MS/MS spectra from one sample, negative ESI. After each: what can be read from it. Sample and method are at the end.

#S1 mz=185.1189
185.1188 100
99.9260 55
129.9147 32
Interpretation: Tentative composition C10H17O3-. The spectrum may be mixed. RT = 6.9 min CE 40.

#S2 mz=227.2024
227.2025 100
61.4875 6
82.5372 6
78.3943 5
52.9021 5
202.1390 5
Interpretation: Tentative composition C14H27O2-. A better scan would help confirm this. RT = 6.9 min CE 40.

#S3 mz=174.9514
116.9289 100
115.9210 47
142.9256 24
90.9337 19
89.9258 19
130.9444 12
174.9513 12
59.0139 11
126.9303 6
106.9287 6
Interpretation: Likely inorganic or metal-containing ion. The spectrum may be mixed. RT = 6.9 min CE 40.

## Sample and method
Source: Mus musculus
MS platform: Thermo Q Exactive HF hybrid Orbitrap
This injection: genotype: Shank3b knockout; material: anterior cingulate cortex; chromatography: Reversed phase; Thermo Hypersil GOLD aQ (100 x 2.1mm,1.9um); treatment: KO; sample source: Anterior Cingulate Cortex
Study: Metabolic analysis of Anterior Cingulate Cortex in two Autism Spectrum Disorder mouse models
